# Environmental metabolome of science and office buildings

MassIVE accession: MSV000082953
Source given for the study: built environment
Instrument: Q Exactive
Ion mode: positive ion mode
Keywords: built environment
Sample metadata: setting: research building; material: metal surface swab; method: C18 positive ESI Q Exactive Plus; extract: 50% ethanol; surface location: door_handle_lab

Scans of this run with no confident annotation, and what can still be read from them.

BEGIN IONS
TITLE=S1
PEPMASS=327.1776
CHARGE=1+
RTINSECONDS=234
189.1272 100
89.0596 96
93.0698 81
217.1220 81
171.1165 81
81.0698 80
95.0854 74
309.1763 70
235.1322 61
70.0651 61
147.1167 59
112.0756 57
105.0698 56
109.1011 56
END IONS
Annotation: Small ions: 171.1165 C13H15+, 147.1167 C11H15+, 112.0756 C6H10NO+, 109.1011 C8H13+, 105.0698 C8H9+, 95.0854 C7H11+, 93.0698 C7H9+, 89.0596 C4H9O2+, 81.0698 C6H9+, 70.0651 C4H8N+.

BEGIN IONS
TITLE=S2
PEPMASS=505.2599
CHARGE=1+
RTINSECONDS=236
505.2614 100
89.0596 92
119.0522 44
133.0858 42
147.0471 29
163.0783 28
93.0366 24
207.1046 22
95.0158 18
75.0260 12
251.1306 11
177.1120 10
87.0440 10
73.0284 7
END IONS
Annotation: Best ion formula, uncertain: C22H42NaO11+. Another ion of the same compound would help confirm this.

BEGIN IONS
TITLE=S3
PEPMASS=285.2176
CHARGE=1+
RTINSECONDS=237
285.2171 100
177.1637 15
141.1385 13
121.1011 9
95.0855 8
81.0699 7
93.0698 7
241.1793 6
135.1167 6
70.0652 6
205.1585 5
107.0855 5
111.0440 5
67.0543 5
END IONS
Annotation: Tentative formulas, best first: C15H29N2O3+ 0.38. Small ions: 141.1385 C8H17N2+, 135.1167 C10H15+, 121.1011 C9H13+, 111.0440 C6H7O2+, 107.0855 C8H11+, 95.0855 C7H11+, 93.0698 C7H9+, 81.0699 C6H9+, 70.0652 C4H8N+, 67.0543 C5H7+.

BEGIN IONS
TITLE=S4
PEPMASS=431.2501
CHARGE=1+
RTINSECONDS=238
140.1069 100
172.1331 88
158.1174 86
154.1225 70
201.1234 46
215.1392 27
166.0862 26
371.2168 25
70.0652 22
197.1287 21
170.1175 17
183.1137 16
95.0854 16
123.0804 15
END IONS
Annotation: Tentative formulas, best first: C19H35N4O7+ 0.22. Small ions: 172.1331 C9H18NO2+, 170.1175 C9H16NO2+, 158.1174 C8H16NO2+, 154.1225 C9H16NO+, 140.1069 C8H14NO+, 123.0804 C8H11O+, 95.0854 C7H11+, 70.0652 C4H8N+.

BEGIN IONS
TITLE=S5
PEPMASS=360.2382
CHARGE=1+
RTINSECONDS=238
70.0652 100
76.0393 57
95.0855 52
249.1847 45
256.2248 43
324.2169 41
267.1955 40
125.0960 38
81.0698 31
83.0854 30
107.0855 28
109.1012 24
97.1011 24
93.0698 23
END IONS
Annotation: Likely formula C18H33NO6 ([M+H]+, ion C18H34NO6+). Confidence 0.86.
Assigned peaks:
324.2169 C18H30NO4+ (2 H2O lost)
267.1955 C16H27O3+ (C2H7NO3 lost)
249.1847 C16H25O2+
125.0960 C8H13O+
109.1012 C8H13+
107.0855 C8H11+
97.1011 C7H13+
95.0855 C7H11+
93.0698 C7H9+
83.0854 C6H11+
81.0698 C6H9+
76.0393 C2H6NO2+
70.0652 C4H8N+

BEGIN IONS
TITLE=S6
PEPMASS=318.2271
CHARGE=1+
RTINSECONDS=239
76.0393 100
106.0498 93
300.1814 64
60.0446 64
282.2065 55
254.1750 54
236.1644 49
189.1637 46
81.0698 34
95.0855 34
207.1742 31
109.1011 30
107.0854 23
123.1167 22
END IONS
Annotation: Best ion formula, uncertain: C16H32NO5+. Confidence 0.86.
Assigned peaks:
282.2065 C16H28NO3+ (2 H2O lost)
254.1750 C14H24NO3+ (C2H8O2 lost)
236.1644 C14H22NO2+ (C2H10O3 lost)
207.1742 C14H23O+
189.1637 C14H21+
123.1167 C9H15+
109.1011 C8H13+
107.0854 C8H11+
106.0498 C3H8NO3+
95.0855 C7H11+
81.0698 C6H9+
76.0393 C2H6NO2+
60.0446 C2H6NO+

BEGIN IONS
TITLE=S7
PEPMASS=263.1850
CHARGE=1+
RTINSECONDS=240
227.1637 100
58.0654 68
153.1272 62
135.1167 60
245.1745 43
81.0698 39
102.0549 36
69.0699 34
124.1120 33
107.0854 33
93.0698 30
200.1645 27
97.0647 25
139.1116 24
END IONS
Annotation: A weak lead: MG 10:0;O, C13H26O5, [M+H]+. Confidence 0.55.
Assigned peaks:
245.1745 C13H25O4+ (H2O lost)
227.1637 C13H23O3+ (2 H2O lost)
153.1272 C10H17O+
139.1116 C9H15O+
135.1167 C10H15+
107.0854 C8H11+
97.0647 C6H9O+
93.0698 C7H9+
81.0698 C6H9+
69.0699 C5H9+

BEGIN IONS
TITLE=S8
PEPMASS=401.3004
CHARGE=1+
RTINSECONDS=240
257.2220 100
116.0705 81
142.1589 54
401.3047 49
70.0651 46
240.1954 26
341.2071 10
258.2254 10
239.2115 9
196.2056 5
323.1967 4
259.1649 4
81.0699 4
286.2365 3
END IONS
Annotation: Best ion formula, uncertain: C21H41N2O5+. Confidence 0.61.
Assigned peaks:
401.3047 C21H41N2O5+ precursor
257.2220 C14H29N2O2+
240.1954 C14H26NO2+
239.2115 C14H27N2O+
196.2056 C13H26N+
142.1589 C9H20N+
116.0705 C5H10NO2+
70.0651 C4H8N+
Possible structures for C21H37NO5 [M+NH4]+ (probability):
Tumanoic acid F, CCCCCCCCC(C)C(OC(C)=O)C(C)C(=O)N1CCCC1C(=O)O: 30%
other: 70%

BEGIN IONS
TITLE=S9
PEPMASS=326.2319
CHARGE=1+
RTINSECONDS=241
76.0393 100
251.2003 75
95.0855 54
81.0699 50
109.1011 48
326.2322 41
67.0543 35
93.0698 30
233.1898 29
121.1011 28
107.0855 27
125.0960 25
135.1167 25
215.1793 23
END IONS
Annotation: A weak lead: FA 16:2;O amide of glycine, C18H31NO4, [M+H]+. Confidence 0.70.
Assigned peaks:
326.2322 C18H32NO4+ precursor
251.2003 C16H27O2+ (C2H5NO2 lost)
233.1898 C16H25O+ (C2H7NO3 lost)
215.1793 C16H23+
135.1167 C10H15+
125.0960 C8H13O+
121.1011 C9H13+
109.1011 C8H13+
107.0855 C8H11+
95.0855 C7H11+
93.0698 C7H9+
81.0699 C6H9+
76.0393 C2H6NO2+
67.0543 C5H7+

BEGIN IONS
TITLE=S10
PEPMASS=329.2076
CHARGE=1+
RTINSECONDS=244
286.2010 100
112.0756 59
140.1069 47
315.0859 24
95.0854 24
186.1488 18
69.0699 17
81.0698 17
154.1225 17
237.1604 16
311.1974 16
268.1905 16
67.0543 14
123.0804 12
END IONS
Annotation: Tentative formulas, best first: C16H29N2O5+ 0.68. The first would be C16H28N2O5 as [M+H]+. Under C16H29N2O5+: main product ions: 311.1974 C16H27N2O4+, 286.2010 C15H28NO4+, 268.1905 C15H26NO3+, 237.1604 C13H21N2O2+, 186.1488 C10H20NO2+, 154.1225 C9H16NO+, 140.1069 C8H14NO+, 123.0804 C8H11O+, 112.0756 C6H10NO+, 95.0854 C7H11+, 81.0698 C6H9+, 69.0699 C5H9+, 67.0543 C5H7+. Neutral losses: H2O to 311.1974, HNCO to 286.2010.

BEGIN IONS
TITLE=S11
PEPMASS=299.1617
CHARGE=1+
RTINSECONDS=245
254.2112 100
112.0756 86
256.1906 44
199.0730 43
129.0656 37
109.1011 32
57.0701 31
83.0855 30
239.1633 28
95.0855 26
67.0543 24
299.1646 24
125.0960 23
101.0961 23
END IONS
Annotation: Small ions: 129.0656 C5H9N2O2+, 125.0960 C8H13O+, 112.0756 C6H10NO+, 109.1011 C8H13+, 101.0961 C6H13O+, 95.0855 C7H11+, 83.0855 C6H11+, 67.0543 C5H7+, 57.0701 C4H9+.

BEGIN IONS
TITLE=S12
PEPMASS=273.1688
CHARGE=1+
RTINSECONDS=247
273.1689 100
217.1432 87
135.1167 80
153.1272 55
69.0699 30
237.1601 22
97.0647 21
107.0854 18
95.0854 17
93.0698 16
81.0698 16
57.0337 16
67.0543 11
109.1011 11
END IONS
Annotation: Likely formula C14H24O5 ([M+H]+, ion C14H25O5+). Confidence 0.87.
Assigned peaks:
273.1689 C14H25O5+ precursor
217.1432 C11H21O4+ (C3H4O lost)
153.1272 C10H17O+
135.1167 C10H15+
109.1011 C8H13+
107.0854 C8H11+
97.0647 C6H9O+
95.0854 C7H11+
93.0698 C7H9+
81.0698 C6H9+
69.0699 C5H9+
67.0543 C5H7+
57.0337 C3H5O+

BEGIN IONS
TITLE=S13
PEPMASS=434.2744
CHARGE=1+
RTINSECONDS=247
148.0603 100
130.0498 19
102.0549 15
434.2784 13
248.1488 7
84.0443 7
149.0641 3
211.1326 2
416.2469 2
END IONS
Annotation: Tentative formulas, best first: C21H40NO8+ 0.69. Small ions: 148.0603 C5H10NO4+, 130.0498 C5H8NO3+, 102.0549 C4H8NO2+, 84.0443 C4H6NO+.

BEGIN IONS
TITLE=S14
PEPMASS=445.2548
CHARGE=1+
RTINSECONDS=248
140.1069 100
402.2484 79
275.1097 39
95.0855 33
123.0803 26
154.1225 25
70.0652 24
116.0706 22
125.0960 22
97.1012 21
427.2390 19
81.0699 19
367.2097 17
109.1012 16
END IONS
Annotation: Likely formula C21H36N2O8 ([M+H]+, ion C21H37N2O8+). Confidence 0.90.
Assigned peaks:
402.2484 C20H36NO7+ (HNCO lost)
154.1225 C9H16NO+
140.1069 C8H14NO+
125.0960 C8H13O+
123.0803 C8H11O+
116.0706 C5H10NO2+
109.1012 C8H13+
97.1012 C7H13+
95.0855 C7H11+
81.0699 C6H9+
70.0652 C4H8N+

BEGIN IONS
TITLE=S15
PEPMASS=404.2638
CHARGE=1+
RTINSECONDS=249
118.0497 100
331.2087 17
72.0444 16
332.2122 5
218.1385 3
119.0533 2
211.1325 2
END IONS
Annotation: Best ion formula, uncertain: C20H38NO7+. Another ion of the same compound would help confirm this. Confidence 0.56.
Assigned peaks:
118.0497 C4H8NO3+
72.0444 C3H6NO+
